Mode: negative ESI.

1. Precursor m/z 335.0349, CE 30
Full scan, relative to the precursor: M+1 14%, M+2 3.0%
176.018, 424 [C9H6NOS- loss of C5H5NO5] | 190.033, 97 [C10H8NOS- loss of C4H3NO5] | 192.050, 85 | 204.049, 420 [C11H10NOS- loss of C3HNO5] | 220.008, 118 [C10H6NO3S- loss of C4H5NO3] | 220.044, 56 [C11H10NO2S- loss of C3HNO4] | 247.055, 1000 [C12H11N2O2S- loss of C2O4] | 248.040, 64 | 291.045, 161 [C13H11N2O4S- loss of CO2] | 335.034, 162 [C14H11N2O6S- precursor]
Annotation: Ion C14H11N2O6S-, likely [M-H]- of C14H12N2O6S; structure open. Retention time: 8.0 min.

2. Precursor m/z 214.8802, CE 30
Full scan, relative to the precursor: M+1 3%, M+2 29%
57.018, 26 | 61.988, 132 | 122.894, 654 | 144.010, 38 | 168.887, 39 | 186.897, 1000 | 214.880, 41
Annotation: Likely inorganic or metal-containing ion. Retention time: 10.5 min.

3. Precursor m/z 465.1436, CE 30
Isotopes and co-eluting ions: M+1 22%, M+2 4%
53.998, 13 | 67.979, 114 | 78.076, 14 | 96.960, 227 [HO4S-] | 157.109, 14 | 307.806, 14 | 465.143, 1000 [C19H29O11S- precursor]
Annotation: Ion formula probably C19H29O11S-. Retention time: 7.0 min.

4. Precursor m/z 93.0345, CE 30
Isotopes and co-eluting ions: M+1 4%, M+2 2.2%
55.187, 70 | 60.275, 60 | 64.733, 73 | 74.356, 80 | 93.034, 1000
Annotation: Ion formula probably C6H5O-. Possibly formed in the source. Retention time: 6.0 min.

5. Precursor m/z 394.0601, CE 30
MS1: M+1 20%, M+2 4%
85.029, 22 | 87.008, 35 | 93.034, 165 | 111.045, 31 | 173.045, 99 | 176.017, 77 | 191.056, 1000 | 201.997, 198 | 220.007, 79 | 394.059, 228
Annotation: Ranked ion formulas (unconfirmed): C17H16NO8S- (97% of fragment height). The first would be C17H17NO8S as [M-H]-. If C17H16NO8S-: main product ions: 220.007 C10H6NO3S-, 191.056 C7H11O6-, 176.017 C9H6NOS-, 173.045 C7H9O5-, 93.034 C6H5O-. Retention time: 5.6 min.

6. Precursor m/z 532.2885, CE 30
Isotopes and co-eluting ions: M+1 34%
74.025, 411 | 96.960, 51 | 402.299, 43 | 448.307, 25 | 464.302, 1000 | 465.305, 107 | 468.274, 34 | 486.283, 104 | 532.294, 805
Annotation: Neutral losses: CH2O2 to 486.283. Retention time: 11.5 min.

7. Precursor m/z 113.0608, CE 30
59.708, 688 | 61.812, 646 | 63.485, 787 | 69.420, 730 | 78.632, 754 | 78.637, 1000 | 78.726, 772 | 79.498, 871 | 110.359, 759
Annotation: Ion formula probably C6H9O2-. Another ion of the same compound would help confirm this. Some main peaks are unassigned, so the spectrum may be mixed. The spectrum may be mixed. Retention time: 5.9 min.

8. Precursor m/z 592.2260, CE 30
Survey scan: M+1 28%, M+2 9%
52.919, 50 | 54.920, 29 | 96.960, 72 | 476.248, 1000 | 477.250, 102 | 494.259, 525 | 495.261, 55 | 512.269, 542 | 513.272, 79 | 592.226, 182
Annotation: Ion formula probably C26H42NO10S2-. Retention time: 8.2 min.

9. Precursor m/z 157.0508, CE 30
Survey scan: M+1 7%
89.024, 45 [C3H5O3- loss of C4H4O] | 113.061, 1000 [C6H9O2- loss of CO2] | 114.064, 35 | 144.000, 29 | 157.051, 131 [C7H9O4- precursor]
Annotation: Ion C7H9O4-, likely [M-H]- of C7H10O4; structure open. Retention time: 5.8 min.
Chance of each structure for C7H10O4 [M-H]-: 4-oxo-3-propan-2-yloxetane-2-carboxylic acid, CC(C)C1C(=O)OC1C(=O)O, p=7%; 1,3-dimethylcyclopropane-1,2-dicarboxylic acid, CC1C(C(=O)O)C1(C)C(=O)O, p=6%; not listed, p=87%

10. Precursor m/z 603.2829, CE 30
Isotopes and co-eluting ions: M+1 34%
180.067, 243 [C9H10NO3-] | 241.134, 661 [C15H17N2O-] | 287.139, 540 [C16H19N2O3-] | 391.227, 267 [C26H31O3-] | 434.207, 1000 [C22H30N2O7-•] | 435.213, 298 | 478.198, 273 [C26H28N3O6- loss of C7H11NO] | 479.207, 261 [C28H31O7- loss of C5H8N4] | 559.290, 379 [C32H39N4O5- loss of CO2] | 603.278, 519 [C33H39N4O7- precursor]
Annotation: Ion formula probably C33H39N4O7-. Another ion of the same compound would help confirm this. Retention time: 11.3 min.

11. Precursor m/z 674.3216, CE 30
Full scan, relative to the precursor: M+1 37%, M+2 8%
61.988, 34 | 74.928, 46 | 117.929, 25 | 205.009, 22 | 220.786, 25 | 223.063, 27 | 436.046, 22 | 498.289, 1000 [C26H44NO6S- loss of C6H8O6] | 499.297, 125 [C26H45NO6S-•] | 674.322, 931 [C32H52NO12S- precursor]
Annotation: Ion formula probably C32H52NO12S-. Retention time: 11.0 min.
Chance of each structure for C32H53NO12S [M-H]-: CC(CCC(=O)NCCS(=O)(=O)O)C1CCC2C3CCC4CC(OC5OC(C(=O)O)C(O)C(O)C5O)CCC4(C)C3CC(O)C12C, p=13%; CC(CCC(=O)NCCS(=O)(=O)O)C1CCC2C3CC(O)C4CC(OC5OC(C(=O)O)C(O)C(O)C5O)CCC4(C)C3CCC12C, p=5%; not listed, p=82%

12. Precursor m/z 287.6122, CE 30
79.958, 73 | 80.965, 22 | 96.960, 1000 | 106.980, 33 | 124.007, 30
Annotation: Likely inorganic or metal-containing ion. Retention time: 8.6 min.

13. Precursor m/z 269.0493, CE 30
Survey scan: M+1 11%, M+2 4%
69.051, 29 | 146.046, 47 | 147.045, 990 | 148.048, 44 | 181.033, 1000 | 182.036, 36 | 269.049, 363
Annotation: Ranked ion formulas (unconfirmed): C12H13O5S- (68% of fragment height). The first would be C12H14O5S as [M-H]-. If C12H13O5S-: fragments: 181.033 C9H9O2S-, 147.045 C9H7O2-. Retention time: 6.5 min.

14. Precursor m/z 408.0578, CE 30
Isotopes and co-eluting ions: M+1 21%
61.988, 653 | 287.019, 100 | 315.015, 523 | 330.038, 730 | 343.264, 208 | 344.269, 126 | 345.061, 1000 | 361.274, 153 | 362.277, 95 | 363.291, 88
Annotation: Ranked ion formulas (unconfirmed): C17H14NO11- (44% of fragment height). Retention time: 10.2 min.

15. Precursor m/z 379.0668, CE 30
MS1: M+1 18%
165.991, 443 | 181.014, 285 [C8H5O5- loss of C9H10O5] | 209.009, 391 [C9H5O6- loss of C8H10O4] | 286.012, 754 | 301.036, 253 | 314.008, 163 | 315.014, 292 | 329.030, 580 [C16H9O8- loss of CH6O2] | 330.038, 309 [C16H10O8-•] | 361.057, 1000 [C17H13O9- loss of H2O]
Annotation: Ion formula probably C17H15O10-. Retention time: 7.1 min.

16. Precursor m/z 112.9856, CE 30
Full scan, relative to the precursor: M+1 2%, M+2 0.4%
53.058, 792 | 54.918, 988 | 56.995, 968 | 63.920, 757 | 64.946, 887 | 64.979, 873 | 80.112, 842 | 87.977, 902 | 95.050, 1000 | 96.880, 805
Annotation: Ion formula probably C2F3O2-. Some main peaks are unassigned, so the spectrum may be mixed. Retention time: 5.9 min.

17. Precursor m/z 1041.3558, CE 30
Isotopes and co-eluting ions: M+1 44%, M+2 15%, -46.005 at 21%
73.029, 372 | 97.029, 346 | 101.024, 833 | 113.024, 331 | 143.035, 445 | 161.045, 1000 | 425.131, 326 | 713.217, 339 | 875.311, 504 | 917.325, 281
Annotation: Not annotated. Retention time: 4.8 min.

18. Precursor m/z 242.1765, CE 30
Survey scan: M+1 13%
67.967, 56 | 67.971, 37 | 103.920, 18 | 181.160, 196 [C12H21O- loss of CH3NO2] | 213.917, 30 | 224.165, 37 [C13H22NO2- loss of H2O] | 225.150, 263 [C13H21O3- loss of NH3] | 226.153, 15 | 240.206, 15 | 242.176, 1000 [C13H24NO3- precursor]
Annotation: Ion formula probably C13H24NO3-. This spectrum alone may not be enough to confirm it. Retention time: 11.1 min.

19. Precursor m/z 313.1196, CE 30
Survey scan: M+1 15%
121.029, 65 [C7H5O2- loss of C10H12N2O2] | 122.061, 54 [C7H8NO- loss of C10H9NO3] | 160.064, 22 [C9H8N2O-•] | 213.104, 106 [C13H13N2O- loss of C4H4O3] | 241.099, 52 [C14H13N2O2- loss of C3H4O2] | 241.135, 87 [C15H17N2O- loss of C2O3] | 251.119, 141 [C16H15N2O- loss of CH2O3] | 269.129, 87 [C16H17N2O2- loss of CO2] | 285.125, 224 [C16H17N2O3- loss of CO] | 313.120, 1000 [C17H17N2O4- precursor]
Annotation: Ion C17H17N2O4-, likely [M-H]- of C17H18N2O4; structure open. Retention time: 11.2 min.
Chance of each structure for C17H18N2O4 [M-H]-: C=CC1=C(C)C(=O)NC1=Cc1[nH]c(C=O)c(CCC(=O)O)c1C, p=30%; C=CC1=C(C)C(=Cc2[nH]c(C=O)c(CCC(=O)O)c2C)NC1=O, p=22%; not listed, p=48%

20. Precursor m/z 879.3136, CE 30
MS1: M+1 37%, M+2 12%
71.014, 408 [C3H3O2-] | 73.029, 464 [C3H5O2-] | 101.024, 1000 [C4H5O3-] | 113.024, 645 [C5H5O3-] | 125.024, 379 [C6H5O3-] | 143.035, 620 [C6H7O4-] | 161.046, 884 [C6H9O5-] | 179.056, 430 [C6H11O6-] | 221.066, 527 [C8H13O7-] | 713.214, 531 [C28H41O21- loss of C10H14O2]
Annotation: Ion C38H55O23-, likely [M+HCOO]- of C37H54O21; structure open. Retention time: 5.0 min.
Chance of each structure for C37H54O21 [M+HCOO]-: CC(C)c1oc(=O)cc2c1C(O)C1OC(=O)C3(C)CC(OC4OC(COC5OC(CO)C(O)C(OC6OC(CO)C(O)C(O)C6O)C5O)C(O)C(O)C4O)CC2(C)C13, p=10%; not listed, p=90%

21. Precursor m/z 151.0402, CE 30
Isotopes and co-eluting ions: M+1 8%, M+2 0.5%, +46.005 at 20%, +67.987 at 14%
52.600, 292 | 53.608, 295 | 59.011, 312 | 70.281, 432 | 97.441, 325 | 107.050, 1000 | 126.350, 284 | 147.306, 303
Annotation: Ion C8H7O3-, likely [M-H]- of C8H8O3; structure open. Some main peaks are unassigned, so the spectrum may be mixed. Retention time: 6.0 min.

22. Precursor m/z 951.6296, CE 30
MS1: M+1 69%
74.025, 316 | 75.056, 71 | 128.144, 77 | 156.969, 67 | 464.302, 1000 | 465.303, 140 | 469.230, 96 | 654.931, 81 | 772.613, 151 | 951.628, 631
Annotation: No confident match or formula. Retention time: 11.6 min.

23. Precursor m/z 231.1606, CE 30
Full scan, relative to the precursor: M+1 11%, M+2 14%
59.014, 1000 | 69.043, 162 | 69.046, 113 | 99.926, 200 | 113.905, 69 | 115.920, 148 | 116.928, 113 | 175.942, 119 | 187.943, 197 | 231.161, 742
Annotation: Ranked ion formulas (unconfirmed): C12H23O4- (24% of fragment height). Retention time: 9.1 min.

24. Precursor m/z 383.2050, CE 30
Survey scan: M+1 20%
130.087, 406 [C6H12NO2-] | 166.098, 402 [C8H12N3O-] | 243.171, 107 [C12H23N2O3- loss of C4H4N4O2] | 267.135, 125 | 269.150, 313 [C13H21N2O4- loss of C3H6N4O] | 279.183, 346 [C14H23N4O2- loss of C2H4N2O3] | 297.193, 656 [C14H25N4O3- loss of C2H2N2O2] | 323.172, 497 [C15H23N4O4- loss of CH4N2O] | 340.198, 361 | 383.205, 1000 [C16H27N6O5- precursor]
Annotation: Ion formula probably C16H27N6O5-. Retention time: 7.0 min.

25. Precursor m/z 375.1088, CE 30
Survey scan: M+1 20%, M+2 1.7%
68.902, 33 | 68.906, 26 | 79.957, 20 | 287.094, 43 | 329.062, 26 | 329.103, 1000 [C18H17O6- loss of CH2O2] | 329.144, 23 | 330.107, 38 | 347.113, 78 [C18H19O7- loss of CO]
Annotation: Composition C19H19O8-; not identified further. A better scan would help confirm this. Retention time: 6.6 min.

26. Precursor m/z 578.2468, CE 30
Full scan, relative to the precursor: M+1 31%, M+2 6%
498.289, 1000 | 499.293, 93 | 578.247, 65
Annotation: Neutral losses: SO3 to 498.289. Ranked ion formulas (unconfirmed): C26H44NO9S2- (75% of fragment height). Retention time: 8.5 min.

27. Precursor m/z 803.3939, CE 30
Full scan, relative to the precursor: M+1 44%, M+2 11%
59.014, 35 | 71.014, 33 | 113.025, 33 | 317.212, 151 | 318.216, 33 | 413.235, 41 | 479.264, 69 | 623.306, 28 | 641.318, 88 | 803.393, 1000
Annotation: Unassigned. Retention time: 11.3 min.

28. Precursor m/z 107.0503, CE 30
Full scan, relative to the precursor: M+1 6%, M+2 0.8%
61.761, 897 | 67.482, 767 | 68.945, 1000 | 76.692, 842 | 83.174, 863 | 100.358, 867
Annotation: Composition C7H7O-; not identified further. Possibly formed in the source. Some main peaks are unassigned, so the spectrum may be mixed. Retention time: 6.0 min.

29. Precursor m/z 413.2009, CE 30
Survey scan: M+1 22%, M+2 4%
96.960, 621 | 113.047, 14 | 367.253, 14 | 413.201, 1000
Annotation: Ranked ion formulas (unconfirmed): C21H33O6S- (55% of fragment height). Retention time: 9.7 min.

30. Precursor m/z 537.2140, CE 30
63.888, 79 | 67.960, 507 | 79.958, 97 | 84.008, 89 | 96.960, 1000 [HO4S-] | 129.846, 82 | 288.147, 97 | 331.210, 98 | 469.226, 748 [C24H37O7S- loss of CHNaO2] | 491.206, 438
Annotation: Ion formula probably C25H38NaO9S-. Another ion of the same compound would help confirm this. The spectrum may be mixed. Retention time: 11.6 min.

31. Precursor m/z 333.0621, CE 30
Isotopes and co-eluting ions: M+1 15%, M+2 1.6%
125.024, 993 [C6H5O3-] | 155.035, 345 [C7H7O4- loss of C9H6O4] | 166.999, 179 | 168.007, 689 [C7H4O5-•] | 207.030, 174 [C10H7O5- loss of C6H6O3] | 209.009, 259 [C9H5O6- loss of C7H8O2] | 290.043, 300 [C14H10O7-•] | 305.067, 451 [C15H13O7- loss of CO] | 315.052, 1000 [C16H11O7- loss of H2O] | 333.062, 877 [C16H13O8- precursor]
Annotation: [M-H]- of C16H14O8; a weak lead is 6-Methoxytaxifolin, COc1c(O)cc2c(c1O)C(=O)C(O)C(c1ccc(O)c(O)c1)O2 or something close to it. Retention time: 7.5 min.

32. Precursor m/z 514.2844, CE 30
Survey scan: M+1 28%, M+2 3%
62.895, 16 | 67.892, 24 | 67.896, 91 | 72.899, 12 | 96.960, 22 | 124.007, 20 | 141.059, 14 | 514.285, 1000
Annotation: Ion formula probably C26H44NO7S-. A better scan would help confirm this. Retention time: 10.7 min.

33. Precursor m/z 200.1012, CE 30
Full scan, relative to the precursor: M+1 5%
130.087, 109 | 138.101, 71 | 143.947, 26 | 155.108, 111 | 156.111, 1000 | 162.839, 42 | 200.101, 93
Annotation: Composition C10H15O4-; not identified further. What was isolated is the M+1 isotope of that ion. Retention time: 8.8 min.

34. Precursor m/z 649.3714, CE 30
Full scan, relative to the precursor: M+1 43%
74.025, 343 [C2H4NO2-] | 90.045, 8 | 100.040, 83 [C4H6NO2-] | 101.024, 21 [C4H5O3-] | 152.918, 8 | 188.839, 8 | 202.072, 27 [C8H12NO5-] | 574.342, 15 | 649.371, 1000 [C34H53N2O10- precursor]
Annotation: Ion formula probably C34H53N2O10-. Retention time: 9.7 min.

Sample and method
Acquired on: Thermo Scientific Q Exactive Plus
Accession: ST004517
